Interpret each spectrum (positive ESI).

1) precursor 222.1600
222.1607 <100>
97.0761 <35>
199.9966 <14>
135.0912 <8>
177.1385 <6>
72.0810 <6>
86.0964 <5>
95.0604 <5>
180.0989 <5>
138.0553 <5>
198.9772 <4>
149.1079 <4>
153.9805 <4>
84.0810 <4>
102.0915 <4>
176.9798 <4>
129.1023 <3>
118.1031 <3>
Ion formula probably C12H20N3O+. (p = 0.65). Observed at 1.8 min.
Annotated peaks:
  222.1607 precursor
  177.1385 C11H17N2+ (CH3NO lost)
  149.1079 C9H13N2+ (C3H7NO lost)
  135.0912 C8H11N2+ (C4H9NO lost)
  129.1023 C6H13N2O+ (C6H7N lost)
  102.0915 C5H12NO+
  97.0761 C5H9N2+
  95.0604 C5H7N2+
  86.0964 C5H12N+
  84.0810 C5H10N+
  72.0810 C4H10N+

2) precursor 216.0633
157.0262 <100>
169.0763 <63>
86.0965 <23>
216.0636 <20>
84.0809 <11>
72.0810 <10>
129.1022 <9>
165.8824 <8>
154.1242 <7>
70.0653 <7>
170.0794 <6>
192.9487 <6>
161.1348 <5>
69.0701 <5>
Ion formula C10H11NNaO3+; adduct and structure open. Another ion of the same compound would help confirm this. Observed at 1.8 min.

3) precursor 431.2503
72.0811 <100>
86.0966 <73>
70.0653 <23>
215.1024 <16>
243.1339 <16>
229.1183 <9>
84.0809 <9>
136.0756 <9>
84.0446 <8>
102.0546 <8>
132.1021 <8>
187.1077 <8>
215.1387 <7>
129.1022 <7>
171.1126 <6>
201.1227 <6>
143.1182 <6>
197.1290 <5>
[M+H]+ of C19H34N4O7; a weak lead is CCC(C)C(N)C(=O)NC(C)C(=O)NC(C(=O)NC(CCC(=O)O)C(=O)O)C(C)C or something close to it. (p = 0.51). Observed at 2.2 min.
Annotated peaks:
  243.1339 C11H19N2O4+
  229.1183 C10H17N2O4+
  215.1387 C10H19N2O3+
  215.1024 C9H15N2O4+
  201.1227 C9H17N2O3+
  197.1290 C10H17N2O2+
  187.1077 C8H15N2O3+
  171.1126 C8H15N2O2+
  143.1182 C7H15N2O+
  136.0756 C8H10NO+
  132.1021 C6H14NO2+
  129.1022 C6H13N2O+
  102.0546 C4H8NO2+
  86.0966 C5H12N+
  84.0809 C5H10N+
  84.0446 C4H6NO+
  72.0811 C4H10N+
  70.0653 C4H8N+

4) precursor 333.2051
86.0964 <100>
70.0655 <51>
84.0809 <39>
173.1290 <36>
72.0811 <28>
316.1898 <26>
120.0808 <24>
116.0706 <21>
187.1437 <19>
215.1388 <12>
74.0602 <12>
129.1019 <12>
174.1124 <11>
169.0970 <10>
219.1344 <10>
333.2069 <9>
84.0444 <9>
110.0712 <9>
Small ions: 120.0808 C8H10N+, 116.0706 C5H10NO2+, 110.0712 C5H8N3+, 86.0964 C5H12N+, 84.0809 C5H10N+, 84.0444 C4H6NO+, 74.0602 C3H8NO+, 72.0811 C4H10N+, 70.0655 C4H8N+. Possible markers: 120.0808 (phenylalanine immonium), 86.0964 (leucine or isoleucine immonium), 84.0809 (lysine or pipecolate immonium). Observed at 2.2 min.

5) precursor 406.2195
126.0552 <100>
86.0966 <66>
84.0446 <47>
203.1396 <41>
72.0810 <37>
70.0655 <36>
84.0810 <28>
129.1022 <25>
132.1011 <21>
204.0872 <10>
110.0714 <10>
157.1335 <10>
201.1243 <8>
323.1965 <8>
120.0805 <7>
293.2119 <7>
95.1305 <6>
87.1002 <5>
Precursor loses C8H13NO5 to 203.1396. Small ions: 157.1335 C8H17N2O+, 129.1022 C6H13N2O+, 126.0552 C6H8NO2+, 120.0805 C8H10N+, 86.0966 C5H12N+, 84.0810 C5H10N+, 84.0446 C4H6NO+, 72.0810 C4H10N+, 70.0655 C4H8N+. Possible markers: 86.0966 (leucine or isoleucine immonium), 84.0810 (lysine or pipecolate immonium), 84.0446 (glutamate or glutamine fragment). Observed at 2.2 min.

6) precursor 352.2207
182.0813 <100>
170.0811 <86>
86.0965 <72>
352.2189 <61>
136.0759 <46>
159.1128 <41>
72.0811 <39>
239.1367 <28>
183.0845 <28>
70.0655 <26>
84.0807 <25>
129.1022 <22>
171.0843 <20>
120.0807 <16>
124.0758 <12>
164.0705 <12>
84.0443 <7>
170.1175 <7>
Ion formula probably C16H31N3NaO4+. A better scan would help confirm this. (p = 0.73). Observed at 2.5 min.
Annotated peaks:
  352.2189 precursor
  239.1367 C10H20N2NaO3+
  182.0813 C9H12NO3+
  170.1175 C9H16NO2+
  170.0811 C8H12NO3+
  164.0705 C9H10NO2+
  159.1128 C7H15N2O2+
  136.0759 C8H10NO+
  129.1022 C6H13N2O+
  124.0758 C7H10NO+
  120.0807 C8H10N+
  86.0965 C5H12N+
  84.0807 C5H10N+
  84.0443 C4H6NO+
  72.0811 C4H10N+
  70.0655 C4H8N+

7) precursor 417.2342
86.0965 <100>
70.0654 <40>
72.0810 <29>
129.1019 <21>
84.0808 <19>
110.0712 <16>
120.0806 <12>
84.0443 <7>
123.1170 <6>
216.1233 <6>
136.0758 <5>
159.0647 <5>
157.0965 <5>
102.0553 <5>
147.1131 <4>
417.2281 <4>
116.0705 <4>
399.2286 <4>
Ion formula probably C18H33N4O7+. (p = 0.66). Observed at 2.6 min.
Annotated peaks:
  216.1233 C10H18NO4+
  159.0647 C7H11O4+
  157.0965 C7H13N2O2+
  147.1131 C6H15N2O2+
  136.0758 C8H10NO+
  129.1019 C6H13N2O+
  123.1170 C9H15+
  120.0806 C8H10N+
  116.0705 C5H10NO2+
  110.0712 C5H8N3+
  102.0553 C4H8NO2+
  86.0965 C5H12N+
  84.0808 C5H10N+
  84.0443 C4H6NO+
  72.0810 C4H10N+
  70.0654 C4H8N+

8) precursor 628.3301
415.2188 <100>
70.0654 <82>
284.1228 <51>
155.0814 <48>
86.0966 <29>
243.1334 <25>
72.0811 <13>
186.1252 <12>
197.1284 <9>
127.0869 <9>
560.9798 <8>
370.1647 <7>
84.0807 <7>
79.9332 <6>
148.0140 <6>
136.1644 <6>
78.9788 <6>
C27H46N7O10+; most likely C27H45N7O10 as [M+H]+. No structure assigned. Likely class: Carboxylic acids and derivatives. (p = 0.90). Observed at 2.6 min.
Annotated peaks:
  415.2188 C18H31N4O7+
  243.1334 C11H19N2O4+
  197.1284 C10H17N2O2+
  155.0814 C7H11N2O2+
  127.0869 C6H11N2O+
  86.0966 C5H12N+
  84.0807 C5H10N+
  72.0811 C4H10N+
  70.0654 C4H8N+

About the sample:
Organism: Rattus norvegicus
MS platform: maXis
Material: feces
Method: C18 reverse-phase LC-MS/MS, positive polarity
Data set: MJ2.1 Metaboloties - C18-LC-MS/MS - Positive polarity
Keywords: MJ2.1 metabolites
